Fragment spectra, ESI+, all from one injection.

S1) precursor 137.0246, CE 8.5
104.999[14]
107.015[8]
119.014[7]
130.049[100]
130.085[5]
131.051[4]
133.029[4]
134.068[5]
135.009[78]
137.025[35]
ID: Neutral losses: CH4O to 104.999. Elutes at 502 s.

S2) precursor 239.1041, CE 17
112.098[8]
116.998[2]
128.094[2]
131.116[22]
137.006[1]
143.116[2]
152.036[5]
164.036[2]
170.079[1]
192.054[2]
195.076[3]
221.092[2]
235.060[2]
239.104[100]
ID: [M+H]+ of C8H18N2O4S; probably 4-(2-Hydroxyethyl)-1-piperazineethanesulfonic acid, O=S(=O)(O)CCN1CCN(CCO)CC1 or a near isomer. Class: Diazinanes. Confidence 0.72. Elutes at 506 s.
Candidates for C8H18N2O4S [M+H]+, with the chance of each: 4-(2-Hydroxyethyl)-1-piperazineethanesulfonic acid, O=S(=O)(O)CCN1CCN(CCO)CC1, p=0.40; something else, p=0.60

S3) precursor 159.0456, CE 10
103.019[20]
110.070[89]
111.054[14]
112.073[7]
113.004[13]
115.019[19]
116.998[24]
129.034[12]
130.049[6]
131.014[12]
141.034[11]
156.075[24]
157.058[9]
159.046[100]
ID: Neutral losses: C2H4 to 131.014, CH2O to 129.034, C3H6 to 116.998, C2H6O to 113.004. Fragments with one fitting formula: 111.054 C5H7N2O+, 110.070 C5H8N3+. Elutes at 506 s.

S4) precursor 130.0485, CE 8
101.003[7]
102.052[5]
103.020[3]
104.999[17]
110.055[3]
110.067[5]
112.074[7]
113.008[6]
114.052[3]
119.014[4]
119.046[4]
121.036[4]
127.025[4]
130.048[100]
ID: Composition C5H8NO3+; not identified further. A better scan would help confirm this. Elutes at 506 s.

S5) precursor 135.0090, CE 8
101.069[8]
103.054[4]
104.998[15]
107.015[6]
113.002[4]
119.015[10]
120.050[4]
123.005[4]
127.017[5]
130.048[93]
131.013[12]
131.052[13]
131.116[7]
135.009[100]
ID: Neutral losses: CH2O to 104.998. Elutes at 506 s.

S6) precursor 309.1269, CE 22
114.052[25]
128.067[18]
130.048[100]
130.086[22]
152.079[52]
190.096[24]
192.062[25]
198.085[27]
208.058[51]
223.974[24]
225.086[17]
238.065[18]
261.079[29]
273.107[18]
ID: Composition C11H21N2O8+; not identified further. A better scan would help confirm this. Elutes at 507 s.

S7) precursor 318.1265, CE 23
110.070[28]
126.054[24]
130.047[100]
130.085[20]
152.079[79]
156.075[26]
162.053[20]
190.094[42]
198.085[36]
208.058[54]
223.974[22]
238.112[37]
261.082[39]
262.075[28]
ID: Best ion formula, uncertain: C12H20N3O7+. This spectrum alone may not be enough to confirm it. Elutes at 509 s.

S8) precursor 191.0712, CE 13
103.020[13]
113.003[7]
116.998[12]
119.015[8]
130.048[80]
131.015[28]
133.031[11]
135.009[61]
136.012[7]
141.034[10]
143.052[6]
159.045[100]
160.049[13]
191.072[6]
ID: Probably not a sample metabolite as such: iron adduct ion, FeC7H19O2+. Confidence 0.67. Elutes at 510 s.

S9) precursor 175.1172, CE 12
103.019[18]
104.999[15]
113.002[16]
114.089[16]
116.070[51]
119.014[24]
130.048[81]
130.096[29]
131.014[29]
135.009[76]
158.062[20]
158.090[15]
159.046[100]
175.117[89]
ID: Best ion formula, uncertain: C6H15N4O2+. Much of the strong signal is not assigned to this ion. Elutes at 512 s.

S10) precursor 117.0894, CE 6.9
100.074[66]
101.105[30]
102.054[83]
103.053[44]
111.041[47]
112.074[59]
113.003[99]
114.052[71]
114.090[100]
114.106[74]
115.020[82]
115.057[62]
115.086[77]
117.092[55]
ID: Unknown. Elutes at 513 s.

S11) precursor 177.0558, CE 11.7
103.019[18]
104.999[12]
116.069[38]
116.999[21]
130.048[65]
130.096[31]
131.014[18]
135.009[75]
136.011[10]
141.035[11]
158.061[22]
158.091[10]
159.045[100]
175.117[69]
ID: Probably not a sample metabolite as such: iron adduct ion, FeC6H17O2+. Confidence 0.85. Elutes at 513 s.

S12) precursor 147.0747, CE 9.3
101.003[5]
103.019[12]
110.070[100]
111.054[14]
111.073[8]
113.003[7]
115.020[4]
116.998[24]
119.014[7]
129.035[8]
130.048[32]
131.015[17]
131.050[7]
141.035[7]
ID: Composition C5H11N2O3+; not identified further. Possibly formed in the source. Elutes at 513 s.

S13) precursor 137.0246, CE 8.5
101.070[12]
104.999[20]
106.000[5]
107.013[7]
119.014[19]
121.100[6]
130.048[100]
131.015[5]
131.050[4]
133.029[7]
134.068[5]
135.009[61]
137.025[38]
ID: Neutral losses: H2O to 119.014, CH4O to 104.999. Elutes at 514 s.

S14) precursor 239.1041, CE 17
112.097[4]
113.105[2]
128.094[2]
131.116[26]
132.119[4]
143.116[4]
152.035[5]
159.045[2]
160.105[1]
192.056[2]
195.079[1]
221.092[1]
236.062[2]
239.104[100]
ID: [M+H]+ of C8H18N2O4S; probably 4-(2-Hydroxyethyl)-1-piperazineethanesulfonic acid, O=S(=O)(O)CCN1CCN(CCO)CC1 or a near isomer. A better scan would help confirm this. Confidence 0.74. Elutes at 516 s.
Candidates for C8H18N2O4S [M+H]+, with the chance of each: 4-(2-Hydroxyethyl)-1-piperazineethanesulfonic acid, O=S(=O)(O)CCN1CCN(CCO)CC1, p=0.45; something else, p=0.55

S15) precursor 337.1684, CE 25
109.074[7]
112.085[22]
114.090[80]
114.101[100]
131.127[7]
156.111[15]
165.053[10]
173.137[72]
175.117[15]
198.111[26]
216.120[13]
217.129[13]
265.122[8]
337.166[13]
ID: Neutral losses: C6H10O5 to 175.117. Fragments with one fitting formula: 173.137 C7H17N4O+, 156.111 C7H14N3O+, 109.074 C6H9N2+. Elutes at 516 s.

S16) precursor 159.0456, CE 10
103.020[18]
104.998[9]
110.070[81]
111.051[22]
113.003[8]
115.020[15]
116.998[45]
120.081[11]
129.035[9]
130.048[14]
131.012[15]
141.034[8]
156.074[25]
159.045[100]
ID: Neutral losses: CH2O to 129.035, C3H6 to 116.998. Elutes at 516 s.

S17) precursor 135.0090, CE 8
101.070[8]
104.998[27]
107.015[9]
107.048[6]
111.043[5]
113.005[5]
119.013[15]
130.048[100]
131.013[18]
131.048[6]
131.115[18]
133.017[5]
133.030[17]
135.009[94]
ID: Neutral losses: CH2O to 104.998. Elutes at 517 s.

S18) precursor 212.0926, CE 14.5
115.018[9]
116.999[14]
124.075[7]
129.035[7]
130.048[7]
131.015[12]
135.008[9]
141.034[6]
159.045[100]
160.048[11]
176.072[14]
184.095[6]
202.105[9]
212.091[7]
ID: Candidate ion formulas, none certain: C7H18NO4S+ 0.38. Neutral losses: 2 H2O to 176.072. Fragments with one fitting formula: 124.075 C7H10NO+. Elutes at 517 s.

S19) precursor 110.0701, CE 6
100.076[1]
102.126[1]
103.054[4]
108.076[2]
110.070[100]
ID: Best ion formula, uncertain: C5H8N3+. Possibly formed in the source. Elutes at 518 s.

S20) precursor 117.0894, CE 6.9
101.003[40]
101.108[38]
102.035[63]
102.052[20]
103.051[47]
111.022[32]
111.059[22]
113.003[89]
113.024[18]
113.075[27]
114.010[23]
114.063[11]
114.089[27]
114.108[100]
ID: Best ion formula, uncertain: C6H13O2+. Possibly formed in the source. Elutes at 523 s.

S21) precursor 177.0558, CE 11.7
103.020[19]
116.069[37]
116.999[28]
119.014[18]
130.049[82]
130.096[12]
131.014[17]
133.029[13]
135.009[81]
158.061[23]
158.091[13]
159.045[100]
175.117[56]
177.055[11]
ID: Probably not a sample metabolite as such: iron adduct ion, FeC6H17O2+. Confidence 0.85. Elutes at 524 s.

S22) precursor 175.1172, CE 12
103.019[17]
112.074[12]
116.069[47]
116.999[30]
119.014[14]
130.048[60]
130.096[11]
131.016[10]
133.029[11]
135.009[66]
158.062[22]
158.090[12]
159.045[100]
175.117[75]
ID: Best ion formula, uncertain: C6H15N4O2+. Much of the strong signal is not assigned to this ion. Elutes at 524 s.

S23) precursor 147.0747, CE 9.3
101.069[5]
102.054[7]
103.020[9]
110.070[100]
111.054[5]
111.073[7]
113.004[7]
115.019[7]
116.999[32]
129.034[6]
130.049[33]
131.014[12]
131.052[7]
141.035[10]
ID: Best ion formula, uncertain: C5H11N2O3+. Another ion of the same compound would help confirm this. Elutes at 524 s.

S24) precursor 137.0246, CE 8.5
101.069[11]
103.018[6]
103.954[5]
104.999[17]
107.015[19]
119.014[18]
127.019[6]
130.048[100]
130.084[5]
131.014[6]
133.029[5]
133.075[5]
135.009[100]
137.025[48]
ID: Neutral losses: H2O to 119.014, CH2O to 107.015, CH4O to 104.999. Elutes at 525 s.

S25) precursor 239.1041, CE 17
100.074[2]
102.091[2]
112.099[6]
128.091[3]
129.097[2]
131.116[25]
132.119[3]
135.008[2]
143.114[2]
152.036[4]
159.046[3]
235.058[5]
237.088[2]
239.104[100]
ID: [M+H]+ of C8H18N2O4S; a weak lead is 4-(2-Hydroxyethyl)-1-piperazineethanesulfonic acid, O=S(=O)(O)CCN1CCN(CCO)CC1 or something close to it. Confidence 0.68. Elutes at 526 s.
Candidates for C8H18N2O4S [M+H]+, with the chance of each: 4-(2-Hydroxyethyl)-1-piperazineethanesulfonic acid, O=S(=O)(O)CCN1CCN(CCO)CC1, p=0.41; something else, p=0.59

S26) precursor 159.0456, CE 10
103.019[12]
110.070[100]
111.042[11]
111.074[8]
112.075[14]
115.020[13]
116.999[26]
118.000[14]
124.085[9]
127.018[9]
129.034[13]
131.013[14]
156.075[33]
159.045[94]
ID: Neutral losses: C2H4 to 131.013, CH2O to 129.034, C3H6 to 116.999, CH4S to 111.042. Fragments with one fitting formula: 110.070 C5H8N3+. Elutes at 527 s.

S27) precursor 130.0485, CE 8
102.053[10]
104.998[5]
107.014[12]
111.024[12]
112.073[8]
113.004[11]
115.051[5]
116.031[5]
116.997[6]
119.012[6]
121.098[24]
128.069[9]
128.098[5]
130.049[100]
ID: Best ion formula, uncertain: C5H8NO3+. A better scan would help confirm this. Elutes at 527 s.

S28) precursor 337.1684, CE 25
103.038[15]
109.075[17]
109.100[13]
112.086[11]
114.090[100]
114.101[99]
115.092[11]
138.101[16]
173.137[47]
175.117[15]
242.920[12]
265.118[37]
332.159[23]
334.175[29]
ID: Neutral losses: C6H10O5 to 175.117. Fragments with one fitting formula: 173.137 C7H17N4O+, 114.101 C5H12N3+, 109.075 C6H9N2+. Elutes at 527 s.

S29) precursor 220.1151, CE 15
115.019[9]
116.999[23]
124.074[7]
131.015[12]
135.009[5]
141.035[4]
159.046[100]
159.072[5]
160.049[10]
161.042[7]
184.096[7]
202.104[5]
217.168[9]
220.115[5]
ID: Best ion formula, uncertain: C9H18NO5+. A better scan would help confirm this. Much of the strong signal is not assigned to this ion. Elutes at 529 s.

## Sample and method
Species: Homo sapiens
Mass spectrometer: Agilent 6550 QTOF
This injection: method: HILIC positive mode; material: follicular fluid; sample source: Follicular fluid; fertility status: Control
Data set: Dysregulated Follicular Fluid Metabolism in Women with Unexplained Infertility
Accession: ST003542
